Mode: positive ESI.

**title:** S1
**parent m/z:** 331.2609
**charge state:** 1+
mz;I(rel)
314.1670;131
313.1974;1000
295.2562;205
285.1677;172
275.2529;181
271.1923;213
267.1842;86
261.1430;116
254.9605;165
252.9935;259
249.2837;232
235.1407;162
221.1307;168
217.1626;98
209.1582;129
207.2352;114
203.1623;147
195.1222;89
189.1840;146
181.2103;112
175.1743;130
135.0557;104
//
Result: The ion is C22H35O2+. This scan alone may not settle the call. Much of the strong signal is not assigned to this ion. Elutes at 21.8 min.

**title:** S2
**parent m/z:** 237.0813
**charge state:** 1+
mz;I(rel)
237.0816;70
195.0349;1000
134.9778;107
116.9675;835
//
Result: Reads as calcium adduct ion (CaC8H21O3S+). Elutes at 22.1 min.

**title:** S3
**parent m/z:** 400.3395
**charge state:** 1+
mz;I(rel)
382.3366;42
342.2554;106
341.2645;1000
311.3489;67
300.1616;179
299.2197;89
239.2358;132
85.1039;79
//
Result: Tentative composition C23H46NO4+. Much of the strong signal is not assigned to this ion. Elutes at 22.0 min.

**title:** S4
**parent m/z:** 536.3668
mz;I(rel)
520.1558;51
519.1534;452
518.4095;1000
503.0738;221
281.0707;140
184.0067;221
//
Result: The ion is C27H55NO7P+. This scan alone may not settle the call. Much of the strong signal is not assigned to this ion. Elutes at 21.8 min.

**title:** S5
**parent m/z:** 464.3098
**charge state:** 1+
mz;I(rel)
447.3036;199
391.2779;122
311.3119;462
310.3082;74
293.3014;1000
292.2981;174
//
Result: The ion is C23H47NO6P+. Much of the strong signal is not assigned to this ion. Elutes at 21.9 min.

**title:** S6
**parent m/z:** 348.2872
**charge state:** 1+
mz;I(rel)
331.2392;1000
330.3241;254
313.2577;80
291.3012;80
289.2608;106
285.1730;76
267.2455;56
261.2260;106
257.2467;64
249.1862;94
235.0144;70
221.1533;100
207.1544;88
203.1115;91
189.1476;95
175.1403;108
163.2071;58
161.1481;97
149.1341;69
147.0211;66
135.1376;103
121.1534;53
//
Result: Tentative composition C22H38NO2+. Much of the strong signal is not assigned to this ion. Elutes at 22.0 min.

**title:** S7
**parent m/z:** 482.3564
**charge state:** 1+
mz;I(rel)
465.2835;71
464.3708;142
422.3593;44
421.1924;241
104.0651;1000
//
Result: The ion is C24H53NO6P+. This scan alone may not settle the call. Much of the strong signal is not assigned to this ion. Elutes at 21.7 min.

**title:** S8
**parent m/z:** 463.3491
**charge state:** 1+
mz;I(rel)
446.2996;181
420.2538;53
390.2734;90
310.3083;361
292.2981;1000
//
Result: Formula candidates: C27H47N2O4+, score 0.51. The first would be C27H46N2O4 as [M+H]+. Assuming C27H47N2O4+: assigned ions: 310.3083 C20H40NO+, 292.2981 C20H38N+. Elutes at 21.7 min.

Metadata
Organism: Mus musculus
Material: lung
Method: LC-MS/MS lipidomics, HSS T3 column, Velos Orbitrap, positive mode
Strain: C57BL/6J
Study: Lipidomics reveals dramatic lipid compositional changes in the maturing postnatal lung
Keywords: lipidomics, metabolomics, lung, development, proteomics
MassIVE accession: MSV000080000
